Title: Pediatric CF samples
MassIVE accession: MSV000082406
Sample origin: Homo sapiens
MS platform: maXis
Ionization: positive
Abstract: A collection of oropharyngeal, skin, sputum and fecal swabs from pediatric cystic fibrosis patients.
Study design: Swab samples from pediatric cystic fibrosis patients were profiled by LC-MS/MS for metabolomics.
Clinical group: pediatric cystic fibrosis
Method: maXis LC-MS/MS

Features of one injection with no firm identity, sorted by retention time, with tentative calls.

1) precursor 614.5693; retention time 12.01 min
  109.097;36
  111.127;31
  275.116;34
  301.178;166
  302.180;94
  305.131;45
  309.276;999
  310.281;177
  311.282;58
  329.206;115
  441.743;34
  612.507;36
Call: Best ion formula, uncertain: C37H76NO5+.

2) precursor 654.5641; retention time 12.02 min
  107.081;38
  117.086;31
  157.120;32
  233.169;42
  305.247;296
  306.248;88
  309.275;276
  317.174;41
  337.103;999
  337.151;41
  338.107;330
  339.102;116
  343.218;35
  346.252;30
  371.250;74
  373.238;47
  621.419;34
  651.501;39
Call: Best ion formula, uncertain: C37H77NNaO6+. Another ion of the same compound would help confirm this.

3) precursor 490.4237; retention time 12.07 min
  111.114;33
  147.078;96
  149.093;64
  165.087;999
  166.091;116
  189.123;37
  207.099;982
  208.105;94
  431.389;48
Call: The ion is C31H56NO3+. A better scan would help confirm this. Some main peaks are unassigned, so the spectrum may be mixed.

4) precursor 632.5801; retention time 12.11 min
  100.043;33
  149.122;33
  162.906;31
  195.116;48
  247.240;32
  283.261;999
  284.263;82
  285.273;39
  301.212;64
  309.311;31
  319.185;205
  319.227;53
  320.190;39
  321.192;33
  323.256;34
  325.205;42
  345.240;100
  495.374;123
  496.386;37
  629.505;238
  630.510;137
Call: Tentatively CCCCCCCCCCCCCCCC(=O)OCCOCCOCCOCCOCCCCCCCCCCCCC or a related isomer (C37H74O6, [M+NH4]+). A better scan would help confirm this. Estimated probability 0.51.
Assigned peaks: m/z 283.261 C18H35O2+
Candidates for C37H74O6 [M+NH4]+, with the chance of each: CCCCCCCCCCCCCCCC(=O)OCCOCCOCCOCCOCCCCCCCCCCCCC 0.36; other 0.64

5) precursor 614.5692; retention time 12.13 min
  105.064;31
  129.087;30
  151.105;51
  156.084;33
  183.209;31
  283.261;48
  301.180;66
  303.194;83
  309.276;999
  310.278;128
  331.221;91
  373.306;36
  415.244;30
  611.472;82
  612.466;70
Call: Best ion formula, uncertain: C37H76NO5+. A better scan would help confirm this.

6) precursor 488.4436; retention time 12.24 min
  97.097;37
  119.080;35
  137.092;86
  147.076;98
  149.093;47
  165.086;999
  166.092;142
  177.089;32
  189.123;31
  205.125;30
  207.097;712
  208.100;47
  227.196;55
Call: Best ion formula, uncertain: C32H58NO2+. Some main peaks are unassigned, so the spectrum may be mixed.

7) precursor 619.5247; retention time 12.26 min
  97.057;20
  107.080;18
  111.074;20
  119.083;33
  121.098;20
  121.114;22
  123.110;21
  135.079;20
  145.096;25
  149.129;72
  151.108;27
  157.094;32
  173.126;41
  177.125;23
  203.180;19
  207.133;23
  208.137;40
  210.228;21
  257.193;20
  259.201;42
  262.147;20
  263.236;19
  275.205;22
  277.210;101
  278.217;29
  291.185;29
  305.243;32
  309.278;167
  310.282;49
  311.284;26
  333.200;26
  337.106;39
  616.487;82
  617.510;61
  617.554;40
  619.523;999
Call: Small ions: 151.108 C5H15N2O3+, 145.096 C6H13N2O2+, 107.080 C3H11N2O2+. No formula scored well. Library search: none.

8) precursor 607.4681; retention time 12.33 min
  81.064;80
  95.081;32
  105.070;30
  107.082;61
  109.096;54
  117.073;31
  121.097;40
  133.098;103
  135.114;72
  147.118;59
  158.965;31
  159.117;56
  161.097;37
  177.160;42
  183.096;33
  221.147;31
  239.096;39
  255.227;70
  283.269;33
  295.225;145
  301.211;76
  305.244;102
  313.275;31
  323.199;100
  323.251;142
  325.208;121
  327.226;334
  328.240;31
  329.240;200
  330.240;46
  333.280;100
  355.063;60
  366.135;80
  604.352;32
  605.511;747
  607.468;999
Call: Best ion formula, uncertain: C38H64NaO4+.

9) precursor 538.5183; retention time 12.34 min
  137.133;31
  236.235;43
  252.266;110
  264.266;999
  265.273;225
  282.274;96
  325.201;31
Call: The ion is C34H68NO3+. A better scan would help confirm this. Some main peaks are unassigned, so the spectrum may be mixed.

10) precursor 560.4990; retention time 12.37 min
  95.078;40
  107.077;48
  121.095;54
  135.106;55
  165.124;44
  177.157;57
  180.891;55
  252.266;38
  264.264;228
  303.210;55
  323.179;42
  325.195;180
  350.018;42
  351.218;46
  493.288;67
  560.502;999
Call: Best ion formula, uncertain: C34H67NNaO3+. Another ion of the same compound would help confirm this.

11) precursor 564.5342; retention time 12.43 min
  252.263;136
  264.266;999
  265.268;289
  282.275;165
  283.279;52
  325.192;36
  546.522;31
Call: The ion is C36H70NO3+. A better scan would help confirm this. Some main peaks are unassigned, so the spectrum may be mixed.

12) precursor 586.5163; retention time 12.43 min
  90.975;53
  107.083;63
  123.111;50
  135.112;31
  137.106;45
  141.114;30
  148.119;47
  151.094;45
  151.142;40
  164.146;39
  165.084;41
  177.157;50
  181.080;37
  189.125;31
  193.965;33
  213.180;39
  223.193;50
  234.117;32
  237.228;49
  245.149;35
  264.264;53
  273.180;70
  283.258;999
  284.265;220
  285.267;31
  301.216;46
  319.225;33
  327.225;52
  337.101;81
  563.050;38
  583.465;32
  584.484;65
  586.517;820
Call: Best ion formula, uncertain: C36H69NNaO3+. Another ion of the same compound would help confirm this. Some main peaks are unassigned, so the spectrum may be mixed.

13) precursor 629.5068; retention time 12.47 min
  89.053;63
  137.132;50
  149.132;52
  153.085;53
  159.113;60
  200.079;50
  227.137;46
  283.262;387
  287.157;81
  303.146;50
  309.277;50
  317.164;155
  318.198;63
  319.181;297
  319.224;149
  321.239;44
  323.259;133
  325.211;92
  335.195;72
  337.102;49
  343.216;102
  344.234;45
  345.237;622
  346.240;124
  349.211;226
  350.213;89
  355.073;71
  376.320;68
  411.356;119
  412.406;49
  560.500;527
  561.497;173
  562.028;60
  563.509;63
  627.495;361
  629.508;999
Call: Small ions: 149.132 C11H17+, 137.132 C10H17+. Ranked ion formulas (unconfirmed): C35H69N2O7+, score 0.22. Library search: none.

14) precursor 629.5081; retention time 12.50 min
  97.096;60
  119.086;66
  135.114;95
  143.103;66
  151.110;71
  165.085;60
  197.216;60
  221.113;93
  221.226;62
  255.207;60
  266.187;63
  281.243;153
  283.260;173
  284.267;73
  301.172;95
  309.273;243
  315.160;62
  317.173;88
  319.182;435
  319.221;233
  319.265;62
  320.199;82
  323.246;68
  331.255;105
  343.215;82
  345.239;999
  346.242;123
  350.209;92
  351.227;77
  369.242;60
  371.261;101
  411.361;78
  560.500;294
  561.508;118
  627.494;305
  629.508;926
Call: Best ion formula, uncertain: C38H70NaO5+. Another ion of the same compound would help confirm this.

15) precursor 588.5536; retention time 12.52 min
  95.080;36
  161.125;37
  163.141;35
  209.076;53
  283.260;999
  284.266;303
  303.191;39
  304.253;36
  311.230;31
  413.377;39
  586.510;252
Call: Best ion formula, uncertain: C35H74NO5+. A better scan would help confirm this. Some main peaks are unassigned, so the spectrum may be mixed.

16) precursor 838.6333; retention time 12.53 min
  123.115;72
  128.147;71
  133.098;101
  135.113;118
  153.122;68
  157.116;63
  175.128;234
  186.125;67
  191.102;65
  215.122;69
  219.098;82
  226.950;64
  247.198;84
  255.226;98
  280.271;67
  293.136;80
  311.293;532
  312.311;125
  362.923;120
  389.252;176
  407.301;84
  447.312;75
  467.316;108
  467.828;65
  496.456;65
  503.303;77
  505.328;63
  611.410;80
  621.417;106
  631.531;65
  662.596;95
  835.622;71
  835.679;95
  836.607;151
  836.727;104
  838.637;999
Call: Best ion formula, uncertain: C46H89NNaO10+. Another ion of the same compound would help confirm this.
